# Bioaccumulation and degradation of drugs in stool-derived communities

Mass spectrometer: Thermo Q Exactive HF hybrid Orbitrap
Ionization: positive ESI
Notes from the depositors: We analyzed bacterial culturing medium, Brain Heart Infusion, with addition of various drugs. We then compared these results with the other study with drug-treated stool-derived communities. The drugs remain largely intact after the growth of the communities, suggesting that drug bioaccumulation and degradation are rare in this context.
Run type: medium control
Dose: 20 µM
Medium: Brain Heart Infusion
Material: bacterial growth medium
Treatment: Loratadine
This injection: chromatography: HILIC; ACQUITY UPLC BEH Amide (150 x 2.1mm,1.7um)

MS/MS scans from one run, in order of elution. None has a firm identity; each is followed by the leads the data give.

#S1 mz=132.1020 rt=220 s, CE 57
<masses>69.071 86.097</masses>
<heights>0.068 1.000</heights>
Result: [M+H]+ of C6H13NO2; a weak lead is Isoleucine, CCC(C)C(N)C(=O)O or something close to it. Likely class: Carboxylic acids and derivatives. Estimated probability 0.53.
Peaks: 69.071 C5H9+ (loss of CH5NO2) | 86.097 C5H12N+ (loss of CH2O2)
Candidates for C6H13NO2 [M+H]+, with the chance of each: Isoleucine, CCC(C)C(N)C(=O)O: 53% | Leucine, CC(C)CC(N)C(=O)O: 9% | Norleucine, CCCCC(N)C(=O)O: 3% | none of these: 35%

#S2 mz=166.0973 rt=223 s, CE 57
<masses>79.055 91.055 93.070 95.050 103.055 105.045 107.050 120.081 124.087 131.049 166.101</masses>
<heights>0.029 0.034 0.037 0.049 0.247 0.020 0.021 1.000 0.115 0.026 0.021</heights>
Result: Likely formula C8H11N3O ([M+H]+, ion C8H12N3O+). The spectrum may be mixed.

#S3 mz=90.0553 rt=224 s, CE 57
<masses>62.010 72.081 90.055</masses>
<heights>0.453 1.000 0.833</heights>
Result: Composition C3H8NO2+; not identified further. A better scan would help confirm this. Some main peaks are unassigned, so the spectrum may be mixed.

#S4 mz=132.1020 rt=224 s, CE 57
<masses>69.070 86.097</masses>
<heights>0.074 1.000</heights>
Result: [M+H]+ of C6H13NO2; a weak lead is Isoleucine, CCC(C)C(N)C(=O)O or something close to it. Likely class: Carboxylic acids and derivatives. Estimated probability 0.53.
Peaks: 69.070 C5H9+ (loss of CH5NO2) | 86.097 C5H12N+ (loss of CH2O2)
Candidates for C6H13NO2 [M+H]+, with the chance of each: Isoleucine, CCC(C)C(N)C(=O)O: 53% | Leucine, CC(C)CC(N)C(=O)O: 9% | Norleucine, CCCCC(N)C(=O)O: 3% | none of these: 35%

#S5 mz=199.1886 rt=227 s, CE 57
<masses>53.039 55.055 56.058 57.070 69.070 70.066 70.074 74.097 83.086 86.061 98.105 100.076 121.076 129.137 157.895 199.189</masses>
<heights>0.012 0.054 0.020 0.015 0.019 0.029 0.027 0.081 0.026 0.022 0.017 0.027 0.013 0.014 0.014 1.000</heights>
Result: [M+H]+ of C12H23NO, probably Azacyclotridecan-2-one, O=C1CCCCCCCCCCCN1. The selected precursor is its M+1 isotope peak. Estimated probability 0.72.

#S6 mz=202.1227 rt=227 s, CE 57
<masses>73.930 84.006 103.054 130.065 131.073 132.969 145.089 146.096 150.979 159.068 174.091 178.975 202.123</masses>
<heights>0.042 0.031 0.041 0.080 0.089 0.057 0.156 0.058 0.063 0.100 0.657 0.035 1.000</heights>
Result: Tentatively 6-ethoxy-2,4-dimethylquinoline, CCOc1ccc2nc(C)cc(C)c2c1 (C13H15NO, [M+H]+). Estimated probability 0.65.
Peaks: 103.054 C8H7+ (loss of C5H9NO) | 130.065 C9H8N+ (loss of C4H8O) | 131.073 C9H9N+• | 145.089 C10H11N+• | 146.096 C10H12N+ (loss of C3H4O) | 159.068 C10H9NO+• | 174.091 C11H12NO+ (loss of C2H4) | 202.123 C13H16NO+ precursor
Candidates for C13H15NO [M+H]+, with the chance of each: 6-ethoxy-2,4-dimethylquinoline, CCOc1ccc2nc(C)cc(C)c2c1: 65% | none of these: 35%

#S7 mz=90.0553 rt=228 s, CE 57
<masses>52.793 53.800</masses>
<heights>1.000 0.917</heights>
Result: Best ion formula, uncertain: C3H8NO2+. A better scan would help confirm this. Some main peaks are unassigned, so the spectrum may be mixed.
